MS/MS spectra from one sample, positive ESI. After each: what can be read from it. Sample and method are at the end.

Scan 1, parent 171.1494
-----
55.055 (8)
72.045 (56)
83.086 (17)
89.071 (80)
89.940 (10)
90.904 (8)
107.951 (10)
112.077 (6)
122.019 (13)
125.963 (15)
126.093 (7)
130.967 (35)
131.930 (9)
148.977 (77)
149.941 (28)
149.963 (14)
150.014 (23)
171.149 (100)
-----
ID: Tentatively 3-Cyclohexyl-1,1-dimethylurea, CN(C)C(=O)NC1CCCCC1 or a related isomer (C9H18N2O, [M+H]+). Observed at 0.2 min.

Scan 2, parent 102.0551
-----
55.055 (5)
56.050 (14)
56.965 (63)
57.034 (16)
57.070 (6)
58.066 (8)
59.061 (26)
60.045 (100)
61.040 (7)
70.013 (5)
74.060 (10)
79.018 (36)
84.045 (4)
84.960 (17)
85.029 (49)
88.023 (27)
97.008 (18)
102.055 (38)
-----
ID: Ion formula C4H8NO2+; adduct and structure open. Possibly formed in the source. Observed at 0.3 min.

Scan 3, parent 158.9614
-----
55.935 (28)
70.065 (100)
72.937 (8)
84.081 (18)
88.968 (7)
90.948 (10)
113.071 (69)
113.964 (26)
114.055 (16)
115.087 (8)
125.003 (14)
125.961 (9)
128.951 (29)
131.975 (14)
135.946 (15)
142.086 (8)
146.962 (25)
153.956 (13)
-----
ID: Probably not a sample metabolite as such: iron adduct ion, FeC3H5NO3+. Estimated probability 0.97. Observed at 0.3 min.

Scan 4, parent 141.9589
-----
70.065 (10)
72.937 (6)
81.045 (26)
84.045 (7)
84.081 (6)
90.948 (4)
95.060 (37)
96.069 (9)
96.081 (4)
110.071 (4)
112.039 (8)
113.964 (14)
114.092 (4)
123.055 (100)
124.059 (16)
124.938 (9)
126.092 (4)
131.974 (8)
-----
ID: Probably not a sample metabolite as such: iron adduct ion, FeC3H4NO2+. A better scan would help confirm this. Estimated probability 0.95. Observed at 0.3 min.

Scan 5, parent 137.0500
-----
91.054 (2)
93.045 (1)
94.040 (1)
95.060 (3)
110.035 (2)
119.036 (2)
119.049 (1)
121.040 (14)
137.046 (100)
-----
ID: No confident formula. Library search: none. Observed at 0.4 min.

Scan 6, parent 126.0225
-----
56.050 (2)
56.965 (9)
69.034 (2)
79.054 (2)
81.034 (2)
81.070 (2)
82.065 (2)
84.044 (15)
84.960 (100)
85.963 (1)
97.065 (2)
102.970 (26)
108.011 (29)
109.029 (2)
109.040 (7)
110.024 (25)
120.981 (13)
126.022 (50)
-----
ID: Ion formula C2H8NO3S+; adduct and structure open. Much of the strong signal is not assigned to this ion. Observed at 0.6 min.

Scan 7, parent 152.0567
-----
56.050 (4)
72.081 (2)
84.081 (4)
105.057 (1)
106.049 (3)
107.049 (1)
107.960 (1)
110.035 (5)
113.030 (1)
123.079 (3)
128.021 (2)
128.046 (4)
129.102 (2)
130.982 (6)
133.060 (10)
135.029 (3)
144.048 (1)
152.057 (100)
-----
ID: Ion formula C5H6N5O+; adduct and structure open. Observed at 0.7 min.

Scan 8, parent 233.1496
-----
56.050 (8) C3H6N+
58.066 (3)
72.081 (4) C4H10N+
74.060 (100) C3H8NO+
75.064 (4)
84.044 (4)
84.081 (2)
86.097 (40) C5H12N+
87.100 (8)
101.071 (4) C4H9N2O+
132.102 (28) C6H14NO2+
133.105 (2)
142.123 (1)
169.133 (2)
187.144 (20) C9H19N2O2+ (loss of CH2O2)
188.148 (2)
215.139 (5) C10H19N2O3+ (loss of H2O)
233.150 (12) C10H21N2O4+ (precursor)
-----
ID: Ion C10H21N2O4+, likely [M+H]+ of C10H20N2O4; structure open. Estimated probability 0.98. Observed at 0.7 min.
Ranked candidates for C10H20N2O4 [M+H]+: Threonylleucine, CC(C)CC(NC(=O)C(N)C(C)O)C(=O)O 30%; Thr-Ile, CCC(C)C(NC(=O)C(N)C(C)O)C(=O)O 10%; other 60%

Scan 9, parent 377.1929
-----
70.065 (10) C4H8N+
72.081 (17) C4H10N+
84.081 (7) C5H10N+
86.097 (22) C5H12N+
116.071 (36) C5H10NO2+
150.092 (30) C9H12NO+
180.102 (9) C10H14NO2+
198.113 (16) C10H16NO3+
215.139 (25) C10H19N2O3+
216.123 (81) C10H18NO4+
217.126 (9)
293.149 (97) C15H21N2O4+ (loss of CH8O4)
294.152 (18)
323.160 (9) C16H23N2O5+ (loss of 3 H2O)
341.171 (100) C16H25N2O6+ (loss of 2 H2O)
342.174 (25)
359.182 (26) C16H27N2O7+ (loss of H2O)
377.192 (13) C16H29N2O8+ (precursor)
-----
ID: Ion C16H29N2O8+, likely [M+H]+ of C16H28N2O8; structure open. Estimated probability 0.89. Observed at 0.7 min.
Ranked candidates for C16H28N2O8 [M+H]+: CC(C)C(NCC(=O)C(O)C(O)C(O)CO)C(=O)N1CCCC1C(=O)O (in silico) 9%; CC(C)C(NCC1(O)OC(CO)C(O)C1O)C(=O)N1CCCC1C(=O)O (in silico) 5%; other 86%

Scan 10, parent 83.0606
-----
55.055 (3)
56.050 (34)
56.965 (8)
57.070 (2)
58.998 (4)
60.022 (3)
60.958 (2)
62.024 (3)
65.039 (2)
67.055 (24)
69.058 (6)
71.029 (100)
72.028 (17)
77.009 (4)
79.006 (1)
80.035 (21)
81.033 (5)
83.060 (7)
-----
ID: Ion formula C4H7N2+; adduct and structure open. Possibly formed in the source. Much of the strong signal is not assigned to this ion. Observed at 0.8 min.

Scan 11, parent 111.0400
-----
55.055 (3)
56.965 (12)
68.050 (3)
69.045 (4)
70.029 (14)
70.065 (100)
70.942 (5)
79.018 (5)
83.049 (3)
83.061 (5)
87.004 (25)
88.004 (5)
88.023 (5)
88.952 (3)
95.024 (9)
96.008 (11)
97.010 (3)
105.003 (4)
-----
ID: No confident formula. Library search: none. Observed at 0.8 min.

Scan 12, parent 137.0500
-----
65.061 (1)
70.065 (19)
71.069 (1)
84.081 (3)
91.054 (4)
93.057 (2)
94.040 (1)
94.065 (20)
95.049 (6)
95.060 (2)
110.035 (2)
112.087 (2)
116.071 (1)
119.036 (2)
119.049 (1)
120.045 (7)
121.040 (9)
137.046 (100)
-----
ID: No confident formula. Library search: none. Observed at 0.8 min.

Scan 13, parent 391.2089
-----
71.086 (14) C5H11+
72.081 (14) C4H10N+
86.096 (49) C5H12N+
116.071 (28) C5H10NO2+
149.023 (100) C8H5O3+
150.092 (13) C9H12NO+
164.107 (40) C10H14NO+
212.128 (18) C11H18NO3+
229.155 (18) C11H21N2O3+
230.139 (82) C11H20NO4+
307.164 (77) C16H23N2O4+ (loss of CH8O4)
308.168 (16)
309.180 (94) C16H25N2O4+ (loss of CH6O4)
339.191 (15)
355.187 (72) C17H27N2O6+ (loss of 2 H2O)
356.189 (20)
357.202 (32)
373.197 (21) C17H29N2O7+ (loss of H2O)
-----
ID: Ion C17H31N2O8+, likely [M+H]+ of C17H30N2O8; structure open. Likely class: Carboxylic acids and derivatives. A better scan would help confirm this. Estimated probability 0.87. Observed at 1.0 min.

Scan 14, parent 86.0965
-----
53.003 (3)
55.019 (1)
56.050 (6) C3H6N+ (loss of C2H6)
56.965 (33)
57.034 (3)
57.058 (18)
58.066 (8) C3H8N+ (loss of C2H4)
59.050 (1)
67.055 (3)
68.025 (1)
69.034 (8)
69.070 (73) C5H9+ (loss of NH3)
70.065 (4) C4H8N+ (loss of CH4)
70.074 (5)
72.937 (19)
79.019 (3)
84.016 (1)
86.097 (100) C5H12N+ (precursor)
-----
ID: Ion C5H12N+, likely [M+H]+ of C5H11N; structure open. Estimated probability 0.75. Observed at 1.0 min.
Ranked candidates for C5H11N [M+H]+: Piperidine, C1CCNCC1 16%; pentan-2-imine, CCCC(C)=N 7%; other 77%

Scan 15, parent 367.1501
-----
120.081 (15) C8H10N+
122.071 (32)
130.065 (23) C9H8N+
144.081 (32) C10H10N+
146.060 (34) C9H8NO+
156.081 (31) C11H10N+
188.071 (82) C11H10NO2+
202.087 (17) C12H12NO2+
218.066 (14) C8H12NO6+
228.069 (52)
229.097 (100) C13H13N2O2+
230.104 (17) C10H16NO5+
246.079 (37)
258.112 (19) C15H16NO3+
276.123 (22) C15H18NO4+ (loss of C2H5NO3)
331.128 (17) C17H19N2O5+ (loss of 2 H2O)
332.119 (37)
349.139 (41) C17H21N2O6+ (loss of H2O)
-----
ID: Likely 1-beta-D-Glucopyranosyl-L-tryptophan, NC(Cc1cn(C2OC(CO)C(O)C(O)C2O)c2ccccc12)C(=O)O or a close isomer (C17H22N2O7, [M+H]+). Estimated probability 0.82. Observed at 1.0 min.
Ranked candidates for C17H22N2O7 [M+H]+: Tryptophan 2-C-mannoside, NC(Cc1c(C2OC(CO)C(O)C(O)C2O)[nH]c2ccccc12)C(=O)O 30%; 1-beta-D-Glucopyranosyl-L-tryptophan, NC(Cc1cn(C2OC(CO)C(O)C(O)C2O)c2ccccc12)C(=O)O 22%; O=C(O)C1Cc2c([nH]c3ccccc23)C(C(O)C(O)C(O)C(O)CO)N1 3%; other 45%

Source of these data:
Source: Mus musculus
Mass spectrometer: Q Exactive
Preparation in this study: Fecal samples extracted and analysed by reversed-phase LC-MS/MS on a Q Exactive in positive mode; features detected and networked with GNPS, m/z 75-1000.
Material: feces
Method: RPLC positive mode Q Exactive
Genotype: Ldlr knockout
Medium: high-fat diet
Health: obstructive sleep apnea model
Treatment: intermittent hypoxia and hypercapnia
Time: age 14.5 weeks
Title: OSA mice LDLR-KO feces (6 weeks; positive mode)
